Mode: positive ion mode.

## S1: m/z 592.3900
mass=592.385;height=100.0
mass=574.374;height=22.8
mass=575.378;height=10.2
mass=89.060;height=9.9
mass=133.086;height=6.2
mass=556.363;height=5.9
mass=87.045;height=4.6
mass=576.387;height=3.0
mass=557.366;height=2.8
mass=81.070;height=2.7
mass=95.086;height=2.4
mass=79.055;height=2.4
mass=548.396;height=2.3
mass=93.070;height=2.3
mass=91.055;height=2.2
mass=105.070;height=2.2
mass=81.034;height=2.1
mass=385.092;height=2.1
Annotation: Low-mass fragments fit 105.070 C8H9+, 95.086 C7H11+, 93.070 C7H9+, 91.055 C7H7+, 89.060 C4H9O2+, 87.045 C4H7O2+, 81.070 C6H9+, 81.034 C5H5O+, 79.055 C6H7+. Possible markers: 89.060 (polyethylene glycol unit). No confident formula. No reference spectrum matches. Elutes at 4.1 min.

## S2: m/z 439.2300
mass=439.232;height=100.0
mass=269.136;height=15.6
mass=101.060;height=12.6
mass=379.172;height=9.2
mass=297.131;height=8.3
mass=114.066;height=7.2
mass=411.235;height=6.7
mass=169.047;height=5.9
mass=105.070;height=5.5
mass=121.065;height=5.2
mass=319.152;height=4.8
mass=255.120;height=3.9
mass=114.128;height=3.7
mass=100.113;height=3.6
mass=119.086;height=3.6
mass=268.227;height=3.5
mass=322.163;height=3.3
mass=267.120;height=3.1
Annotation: Ion formula probably C19H31N6O6+. The call may need more than this one scan. (p = 0.55). Elutes at 4.1 min.
Chance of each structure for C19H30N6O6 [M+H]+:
- CC(NC(=O)C1CCCN1C(=O)CNC(=O)C(C)NC(=O)C1CCCN1C=O)C(N)=O (in silico) 0.12
- something else 0.88
Peak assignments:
- 439.232 precursor
- 411.235 C18H31N6O5+
- 379.172 C16H23N6O5+
- 322.163 C15H22N4O4+•
- 319.152 C14H19N6O3+
- 297.131 C11H17N6O4+
- 269.136 C10H17N6O3+
- 268.227 C16H30NO2+
- 267.120 C10H15N6O3+
- 255.120 C9H15N6O3+
- 121.065 C8H9O+
- 119.086 C9H11+
- 114.128 C7H16N+
- 114.066 C4H8N3O+
- 105.070 C8H9+
- 101.060 C5H9O2+
- 100.113 C6H14N+

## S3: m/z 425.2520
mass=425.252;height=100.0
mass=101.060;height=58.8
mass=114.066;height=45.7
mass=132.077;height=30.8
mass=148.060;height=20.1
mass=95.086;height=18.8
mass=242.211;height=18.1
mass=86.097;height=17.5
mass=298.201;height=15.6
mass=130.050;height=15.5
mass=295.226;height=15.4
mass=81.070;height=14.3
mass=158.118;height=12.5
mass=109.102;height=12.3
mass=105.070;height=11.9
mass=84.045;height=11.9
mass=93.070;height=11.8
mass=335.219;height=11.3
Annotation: Low-mass fragments fit 130.050 C5H8NO3+, 114.066 C4H8N3O+, 109.102 C8H13+, 105.070 C8H9+, 101.060 C5H9O2+, 95.086 C7H11+, 93.070 C7H9+, 86.097 C5H12N+, 84.045 C4H6NO+, 81.070 C6H9+. Possible markers: 86.097 (leucine or isoleucine immonium), 84.045 (glutamate or glutamine fragment). No confident formula. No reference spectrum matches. Elutes at 4.1 min.

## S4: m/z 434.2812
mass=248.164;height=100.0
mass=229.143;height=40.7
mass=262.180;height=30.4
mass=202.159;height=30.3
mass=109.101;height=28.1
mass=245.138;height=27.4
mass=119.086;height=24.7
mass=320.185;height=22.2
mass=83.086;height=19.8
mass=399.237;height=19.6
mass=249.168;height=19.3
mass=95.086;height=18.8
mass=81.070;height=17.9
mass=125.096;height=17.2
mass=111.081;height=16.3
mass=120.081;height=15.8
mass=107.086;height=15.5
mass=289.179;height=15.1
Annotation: Low-mass fragments fit 125.096 C8H13O+, 120.081 C8H10N+, 119.086 C9H11+, 111.081 C7H11O+, 109.101 C8H13+, 107.086 C8H11+, 95.086 C7H11+, 83.086 C6H11+, 81.070 C6H9+. Possible markers: 120.081 (phenylalanine immonium). No confident formula. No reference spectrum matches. Elutes at 4.1 min.

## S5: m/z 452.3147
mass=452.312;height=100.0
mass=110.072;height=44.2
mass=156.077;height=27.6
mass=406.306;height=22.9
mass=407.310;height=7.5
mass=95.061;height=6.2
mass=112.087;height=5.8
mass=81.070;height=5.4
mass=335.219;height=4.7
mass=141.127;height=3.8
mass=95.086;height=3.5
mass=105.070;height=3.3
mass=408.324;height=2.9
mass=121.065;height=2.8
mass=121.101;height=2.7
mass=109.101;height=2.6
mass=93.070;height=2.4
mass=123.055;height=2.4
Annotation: Low-mass fragments fit 156.077 C6H10N3O2+, 123.055 C6H7N2O+, 121.065 C8H9O+, 112.087 C5H10N3+, 110.072 C5H8N3+, 109.101 C8H13+, 105.070 C8H9+, 95.086 C7H11+, 95.061 C5H7N2+, 93.070 C7H9+, 81.070 C6H9+. Possible markers: 110.072 (histidine immonium). No confident formula. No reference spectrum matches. Elutes at 4.1 min.

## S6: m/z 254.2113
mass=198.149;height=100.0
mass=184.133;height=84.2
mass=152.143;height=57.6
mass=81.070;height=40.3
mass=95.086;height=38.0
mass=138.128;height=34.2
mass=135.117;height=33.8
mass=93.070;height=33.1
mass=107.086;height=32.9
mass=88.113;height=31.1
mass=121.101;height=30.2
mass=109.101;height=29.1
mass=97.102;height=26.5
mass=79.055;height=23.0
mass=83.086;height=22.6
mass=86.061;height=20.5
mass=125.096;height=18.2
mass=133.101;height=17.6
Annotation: Ion formula probably C15H28NO2+. (p = 0.90). Elutes at 4.1 min.
Peak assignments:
- 198.149 C11H20NO2+
- 184.133 C10H18NO2+
- 152.143 C10H18N+
- 138.128 C9H16N+
- 135.117 C10H15+
- 133.101 C10H13+
- 125.096 C8H13O+
- 109.101 C8H13+
- 107.086 C8H11+
- 97.102 C7H13+
- 95.086 C7H11+
- 93.070 C7H9+
- 88.113 C5H14N+
- 86.061 C4H8NO+
- 83.086 C6H11+
- 81.070 C6H9+
- 79.055 C6H7+

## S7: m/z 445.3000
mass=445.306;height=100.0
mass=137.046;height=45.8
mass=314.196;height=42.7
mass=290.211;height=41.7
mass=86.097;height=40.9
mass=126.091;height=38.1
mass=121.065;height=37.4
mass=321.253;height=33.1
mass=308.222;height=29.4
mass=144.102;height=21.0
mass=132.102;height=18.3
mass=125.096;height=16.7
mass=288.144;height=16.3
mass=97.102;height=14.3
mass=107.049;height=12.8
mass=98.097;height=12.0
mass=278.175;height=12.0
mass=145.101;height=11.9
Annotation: Low-mass fragments fit 145.101 C11H13+, 132.102 C6H14NO2+, 126.091 C7H12NO+, 125.096 C8H13O+, 121.065 C8H9O+, 107.049 C7H7O+, 98.097 C6H12N+, 97.102 C7H13+, 86.097 C5H12N+. Possible markers: 86.097 (leucine or isoleucine immonium). No confident formula. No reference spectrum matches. Elutes at 4.1 min.

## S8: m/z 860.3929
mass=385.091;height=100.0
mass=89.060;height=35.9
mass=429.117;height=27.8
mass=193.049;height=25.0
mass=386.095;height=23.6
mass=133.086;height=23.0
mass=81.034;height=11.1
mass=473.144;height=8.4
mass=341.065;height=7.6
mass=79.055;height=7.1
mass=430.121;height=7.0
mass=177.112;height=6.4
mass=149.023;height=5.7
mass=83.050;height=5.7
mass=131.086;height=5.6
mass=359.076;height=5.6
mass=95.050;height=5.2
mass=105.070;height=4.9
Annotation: Likely formula C40H58O19 ([M+NH4]+, ion C40H62NO19+). (p = 0.79). Elutes at 4.1 min.
Peak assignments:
- 473.144 C24H25O10+
- 429.117 C22H21O9+
- 385.091 C20H17O8+
- 359.076 C18H15O8+
- 341.065 C18H13O7+
- 193.049 C10H9O4+
- 177.112 C8H17O4+
- 149.023 C8H5O3+
- 133.086 C6H13O3+
- 131.086 C10H11+
- 105.070 C8H9+
- 95.050 C6H7O+
- 89.060 C4H9O2+
- 83.050 C5H7O+
- 81.034 C5H5O+
- 79.055 C6H7+

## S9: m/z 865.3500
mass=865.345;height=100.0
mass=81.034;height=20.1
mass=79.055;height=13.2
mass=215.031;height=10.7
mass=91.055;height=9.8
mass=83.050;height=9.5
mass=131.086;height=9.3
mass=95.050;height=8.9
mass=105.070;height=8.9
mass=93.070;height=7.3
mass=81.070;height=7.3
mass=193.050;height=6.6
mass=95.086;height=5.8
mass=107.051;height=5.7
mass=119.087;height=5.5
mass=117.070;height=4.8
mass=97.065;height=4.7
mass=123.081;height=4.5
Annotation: Likely formula C40H58O19 ([M+Na]+, ion C40H58NaO19+). This ion alone may not settle the call. (p = 0.72). Elutes at 4.1 min.
Peak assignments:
- 865.345 precursor
- 215.031 C10H8NaO4+
- 193.050 C10H9O4+
- 131.086 C10H11+
- 123.081 C8H11O+
- 117.070 C9H9+
- 105.070 C8H9+
- 97.065 C6H9O+
- 95.086 C7H11+
- 95.050 C6H7O+
- 93.070 C7H9+
- 91.055 C7H7+
- 83.050 C5H7O+
- 81.070 C6H9+
- 81.034 C5H5O+
- 79.055 C6H7+

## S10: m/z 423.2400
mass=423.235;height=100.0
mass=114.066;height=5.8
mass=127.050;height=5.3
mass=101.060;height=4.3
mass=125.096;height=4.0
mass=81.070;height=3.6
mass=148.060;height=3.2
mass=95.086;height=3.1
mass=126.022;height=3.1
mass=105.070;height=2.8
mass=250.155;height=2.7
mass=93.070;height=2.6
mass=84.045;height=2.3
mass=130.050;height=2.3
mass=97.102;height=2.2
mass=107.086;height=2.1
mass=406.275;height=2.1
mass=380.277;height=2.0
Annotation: Low-mass fragments fit 130.050 C5H8NO3+, 127.050 C5H7N2O2+, 125.096 C8H13O+, 114.066 C4H8N3O+, 107.086 C8H11+, 105.070 C8H9+, 101.060 C5H9O2+, 97.102 C7H13+, 95.086 C7H11+, 93.070 C7H9+, 84.045 C4H6NO+, 81.070 C6H9+. Possible markers: 84.045 (glutamate or glutamine fragment). No confident formula. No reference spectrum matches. Elutes at 4.2 min.

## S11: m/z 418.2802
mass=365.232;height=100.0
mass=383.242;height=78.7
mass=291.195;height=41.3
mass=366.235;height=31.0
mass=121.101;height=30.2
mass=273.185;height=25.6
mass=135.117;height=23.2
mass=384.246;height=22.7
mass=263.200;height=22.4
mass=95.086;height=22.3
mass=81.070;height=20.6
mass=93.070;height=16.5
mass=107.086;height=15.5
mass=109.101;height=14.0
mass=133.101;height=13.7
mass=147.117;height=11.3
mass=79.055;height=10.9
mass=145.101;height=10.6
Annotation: A weak lead: MG 18:3;O3, C21H36O7, [M+NH4]+. (p = 0.56). Elutes at 4.2 min.
Peak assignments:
- 383.242 C21H35O6+
- 365.232 C21H33O5+
- 291.195 C18H27O3+
- 273.185 C18H25O2+
- 147.117 C11H15+
- 145.101 C11H13+
- 135.117 C10H15+
- 133.101 C10H13+
- 109.101 C8H13+
- 107.086 C8H11+
- 95.086 C7H11+
- 93.070 C7H9+
- 81.070 C6H9+
- 79.055 C6H7+

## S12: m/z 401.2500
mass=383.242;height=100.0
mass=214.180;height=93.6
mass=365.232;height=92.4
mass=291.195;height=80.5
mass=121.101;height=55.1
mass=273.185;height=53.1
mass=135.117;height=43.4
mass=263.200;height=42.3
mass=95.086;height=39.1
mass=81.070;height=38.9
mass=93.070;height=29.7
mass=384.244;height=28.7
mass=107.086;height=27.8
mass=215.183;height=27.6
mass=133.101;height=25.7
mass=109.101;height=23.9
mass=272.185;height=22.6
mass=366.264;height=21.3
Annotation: Losses from the precursor: H2O to 383.242. Low-mass fragments fit 135.117 C10H15+, 133.101 C10H13+, 109.101 C8H13+, 107.086 C8H11+, 95.086 C7H11+, 93.070 C7H9+, 81.070 C6H9+. No confident formula. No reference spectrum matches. Elutes at 4.2 min.

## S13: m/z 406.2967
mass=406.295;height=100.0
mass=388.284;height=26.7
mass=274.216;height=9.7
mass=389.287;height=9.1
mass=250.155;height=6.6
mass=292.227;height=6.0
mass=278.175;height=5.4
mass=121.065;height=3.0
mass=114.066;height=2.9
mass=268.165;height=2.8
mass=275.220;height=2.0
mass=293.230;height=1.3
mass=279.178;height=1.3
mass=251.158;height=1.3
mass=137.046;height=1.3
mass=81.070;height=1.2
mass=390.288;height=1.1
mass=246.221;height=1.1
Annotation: Low-mass fragments fit 121.065 C8H9O+, 114.066 C4H8N3O+. No confident formula. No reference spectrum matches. Elutes at 4.2 min.

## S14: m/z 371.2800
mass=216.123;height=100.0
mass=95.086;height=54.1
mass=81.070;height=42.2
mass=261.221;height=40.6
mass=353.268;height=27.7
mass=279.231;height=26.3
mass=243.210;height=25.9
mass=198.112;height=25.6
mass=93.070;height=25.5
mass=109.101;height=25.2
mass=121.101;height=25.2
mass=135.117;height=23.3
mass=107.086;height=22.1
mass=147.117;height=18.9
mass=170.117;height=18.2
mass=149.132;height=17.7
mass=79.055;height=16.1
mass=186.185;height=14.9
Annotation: Ion formula probably C21H39O5+. This ion alone may not settle the call. (p = 0.88). Elutes at 4.2 min.
Peak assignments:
- 353.268 C21H37O4+
- 279.231 C18H31O2+
- 261.221 C18H29O+
- 243.210 C18H27+
- 149.132 C11H17+
- 147.117 C11H15+
- 135.117 C10H15+
- 109.101 C8H13+
- 107.086 C8H11+
- 95.086 C7H11+
- 93.070 C7H9+
- 81.070 C6H9+
- 79.055 C6H7+

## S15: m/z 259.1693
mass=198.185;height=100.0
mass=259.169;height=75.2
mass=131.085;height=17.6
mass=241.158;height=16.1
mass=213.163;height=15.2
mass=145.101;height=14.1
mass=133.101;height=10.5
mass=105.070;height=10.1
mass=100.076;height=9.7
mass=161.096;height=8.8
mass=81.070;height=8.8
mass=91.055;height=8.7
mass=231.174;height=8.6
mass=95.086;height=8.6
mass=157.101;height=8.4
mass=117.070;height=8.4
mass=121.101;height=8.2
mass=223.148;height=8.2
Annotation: Composition C17H23O2+; not identified further. Elutes at 4.2 min.

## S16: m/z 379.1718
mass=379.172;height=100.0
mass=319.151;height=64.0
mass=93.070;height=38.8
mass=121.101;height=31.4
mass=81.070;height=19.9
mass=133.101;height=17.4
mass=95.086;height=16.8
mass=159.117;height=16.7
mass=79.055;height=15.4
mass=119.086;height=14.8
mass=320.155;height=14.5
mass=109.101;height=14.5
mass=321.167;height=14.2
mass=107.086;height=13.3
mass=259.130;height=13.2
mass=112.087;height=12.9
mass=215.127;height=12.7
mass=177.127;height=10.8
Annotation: Likely formula C18H28O7 ([M+Na]+, ion C18H28NaO7+). Likely class: Carboxylic acids and derivatives. A better scan would help confirm this. (p = 0.92). Elutes at 4.2 min.
Peak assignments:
- 379.172 precursor
- 321.167 C16H26NaO5+
- 319.151 C16H24NaO5+
- 259.130 C14H20NaO3+
- 215.127 C11H19O4+
- 177.127 C12H17O+
- 159.117 C12H15+
- 133.101 C10H13+
- 119.086 C9H11+
- 109.101 C8H13+
- 107.086 C8H11+
- 95.086 C7H11+
- 93.070 C7H9+
- 81.070 C6H9+
- 79.055 C6H7+

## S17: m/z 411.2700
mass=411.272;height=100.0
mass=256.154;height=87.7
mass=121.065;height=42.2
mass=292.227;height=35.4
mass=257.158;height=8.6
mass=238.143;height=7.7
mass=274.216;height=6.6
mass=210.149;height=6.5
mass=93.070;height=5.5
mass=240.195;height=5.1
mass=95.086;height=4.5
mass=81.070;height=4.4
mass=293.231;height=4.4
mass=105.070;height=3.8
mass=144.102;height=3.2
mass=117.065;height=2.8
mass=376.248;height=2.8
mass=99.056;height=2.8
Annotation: Low-mass fragments fit 121.065 C8H9O+, 95.086 C7H11+, 93.070 C7H9+, 81.070 C6H9+. No confident formula. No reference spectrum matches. Elutes at 4.2 min.

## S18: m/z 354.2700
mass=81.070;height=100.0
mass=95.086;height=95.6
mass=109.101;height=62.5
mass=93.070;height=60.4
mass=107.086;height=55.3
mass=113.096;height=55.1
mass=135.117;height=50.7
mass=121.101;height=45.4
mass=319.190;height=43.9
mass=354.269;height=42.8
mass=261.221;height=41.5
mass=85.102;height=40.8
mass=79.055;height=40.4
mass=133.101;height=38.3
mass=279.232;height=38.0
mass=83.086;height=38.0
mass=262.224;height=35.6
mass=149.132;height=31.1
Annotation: Low-mass fragments fit 149.132 C11H17+, 135.117 C10H15+, 133.101 C10H13+, 113.096 C7H13O+, 109.101 C8H13+, 107.086 C8H11+, 95.086 C7H11+, 93.070 C7H9+, 85.102 C6H13+, 83.086 C6H11+, 81.070 C6H9+, 79.055 C6H7+. No confident formula. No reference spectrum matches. Elutes at 4.2 min.

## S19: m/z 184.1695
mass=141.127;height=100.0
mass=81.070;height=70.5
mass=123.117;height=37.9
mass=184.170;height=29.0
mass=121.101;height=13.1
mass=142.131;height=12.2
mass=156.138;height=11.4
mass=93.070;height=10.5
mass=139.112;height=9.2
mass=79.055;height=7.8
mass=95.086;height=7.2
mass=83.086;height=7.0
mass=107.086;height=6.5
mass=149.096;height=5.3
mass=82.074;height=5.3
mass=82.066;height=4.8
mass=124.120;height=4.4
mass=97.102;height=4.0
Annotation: Ion formula probably C11H22NO+. (p = 0.55). Elutes at 4.2 min.
Peak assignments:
- 184.170 precursor
- 156.138 C9H18NO+
- 141.127 C9H17O+
- 139.112 C9H15O+
- 123.117 C9H15+
- 107.086 C8H11+
- 97.102 C7H13+
- 95.086 C7H11+
- 93.070 C7H9+
- 83.086 C6H11+
- 82.066 C5H8N+
- 81.070 C6H9+
- 79.055 C6H7+

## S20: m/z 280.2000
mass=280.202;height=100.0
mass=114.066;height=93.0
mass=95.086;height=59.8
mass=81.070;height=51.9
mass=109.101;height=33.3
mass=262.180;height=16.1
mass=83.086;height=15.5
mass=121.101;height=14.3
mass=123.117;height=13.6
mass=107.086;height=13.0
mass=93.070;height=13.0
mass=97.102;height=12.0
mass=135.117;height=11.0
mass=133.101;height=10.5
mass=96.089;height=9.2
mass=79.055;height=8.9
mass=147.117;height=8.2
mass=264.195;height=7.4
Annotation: Low-mass fragments fit 147.117 C11H15+, 135.117 C10H15+, 133.101 C10H13+, 123.117 C9H15+, 114.066 C4H8N3O+, 109.101 C8H13+, 97.102 C7H13+, 95.086 C7H11+, 83.086 C6H11+, 81.070 C6H9+, 79.055 C6H7+. No confident formula. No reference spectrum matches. Elutes at 4.3 min.

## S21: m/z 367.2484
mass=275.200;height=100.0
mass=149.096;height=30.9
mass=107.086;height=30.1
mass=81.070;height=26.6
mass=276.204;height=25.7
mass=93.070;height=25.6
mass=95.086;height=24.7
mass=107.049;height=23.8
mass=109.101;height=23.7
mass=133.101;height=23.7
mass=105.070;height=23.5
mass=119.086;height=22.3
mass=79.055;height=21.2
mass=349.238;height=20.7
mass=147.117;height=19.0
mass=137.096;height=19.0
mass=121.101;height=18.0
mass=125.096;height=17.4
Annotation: A weak lead: MG 18:4;O, C21H34O5, [M+H]+. (p = 0.67). Elutes at 4.3 min.
Peak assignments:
- 349.238 C21H33O4+
- 275.200 C18H27O2+
- 149.096 C10H13O+
- 147.117 C11H15+
- 137.096 C9H13O+
- 133.101 C10H13+
- 125.096 C8H13O+
- 119.086 C9H11+
- 109.101 C8H13+
- 107.086 C8H11+
- 107.049 C7H7O+
- 105.070 C8H9+
- 95.086 C7H11+
- 93.070 C7H9+
- 81.070 C6H9+
- 79.055 C6H7+

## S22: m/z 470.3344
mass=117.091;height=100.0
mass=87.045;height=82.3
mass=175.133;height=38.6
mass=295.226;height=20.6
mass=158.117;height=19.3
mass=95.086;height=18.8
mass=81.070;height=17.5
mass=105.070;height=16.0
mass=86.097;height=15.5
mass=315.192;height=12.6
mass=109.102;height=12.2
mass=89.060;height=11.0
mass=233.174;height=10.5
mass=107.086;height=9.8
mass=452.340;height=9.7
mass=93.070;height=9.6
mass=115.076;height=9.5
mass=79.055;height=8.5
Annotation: Likely formula C22H44O9 ([M+NH4]+, ion C22H48NO9+). Likely class: Organooxygen compounds. (p = 0.90). Elutes at 4.3 min.
Peak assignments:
- 233.174 C12H25O4+
- 175.133 C9H19O3+
- 158.117 C8H16NO2+
- 117.091 C6H13O2+
- 115.076 C6H11O2+
- 109.102 C8H13+
- 107.086 C8H11+
- 105.070 C8H9+
- 95.086 C7H11+
- 93.070 C7H9+
- 89.060 C4H9O2+
- 87.045 C4H7O2+
- 81.070 C6H9+
- 79.055 C6H7+

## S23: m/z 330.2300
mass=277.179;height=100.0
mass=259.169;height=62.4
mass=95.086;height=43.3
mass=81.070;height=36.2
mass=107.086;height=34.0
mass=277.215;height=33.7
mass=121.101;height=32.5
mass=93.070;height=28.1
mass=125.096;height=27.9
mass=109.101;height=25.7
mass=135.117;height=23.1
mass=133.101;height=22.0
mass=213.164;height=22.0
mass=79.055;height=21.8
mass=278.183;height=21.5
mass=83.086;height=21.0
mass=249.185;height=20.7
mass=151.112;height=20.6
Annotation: Low-mass fragments fit 135.117 C10H15+, 125.096 C8H13O+, 109.101 C8H13+, 107.086 C8H11+, 95.086 C7H11+, 93.070 C7H9+, 83.086 C6H11+, 81.070 C6H9+, 79.055 C6H7+. No confident formula. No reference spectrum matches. Elutes at 4.3 min.

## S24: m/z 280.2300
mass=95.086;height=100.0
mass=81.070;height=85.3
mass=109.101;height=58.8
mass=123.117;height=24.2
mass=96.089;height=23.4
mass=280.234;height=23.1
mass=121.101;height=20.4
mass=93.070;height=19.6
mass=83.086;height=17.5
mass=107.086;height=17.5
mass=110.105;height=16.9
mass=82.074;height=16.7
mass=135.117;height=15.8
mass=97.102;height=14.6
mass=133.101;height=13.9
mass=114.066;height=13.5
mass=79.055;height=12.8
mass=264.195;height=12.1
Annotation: Low-mass fragments fit 79.055 C6H7+. No confident formula. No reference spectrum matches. Elutes at 4.3 min.

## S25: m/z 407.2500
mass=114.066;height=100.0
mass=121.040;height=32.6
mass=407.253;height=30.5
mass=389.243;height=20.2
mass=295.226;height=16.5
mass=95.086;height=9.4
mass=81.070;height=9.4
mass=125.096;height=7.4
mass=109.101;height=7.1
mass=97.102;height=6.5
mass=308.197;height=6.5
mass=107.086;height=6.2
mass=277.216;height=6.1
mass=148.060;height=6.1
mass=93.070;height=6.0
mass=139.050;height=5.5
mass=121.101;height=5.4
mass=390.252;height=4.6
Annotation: Low-mass fragments fit 139.050 C6H7N2O2+, 125.096 C8H13O+, 114.066 C4H8N3O+, 109.101 C8H13+, 107.086 C8H11+, 97.102 C7H13+, 95.086 C7H11+, 93.070 C7H9+, 81.070 C6H9+. No confident formula. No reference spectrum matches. Elutes at 4.3 min.

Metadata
Organism: Homo sapiens
Mass spectrometer: Q Exactive
Preparation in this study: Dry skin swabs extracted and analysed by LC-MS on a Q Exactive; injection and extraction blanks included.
Clinical group: post rupture
Material: skin swab, left hip (dry swab)
Time: 18 days since placement
Data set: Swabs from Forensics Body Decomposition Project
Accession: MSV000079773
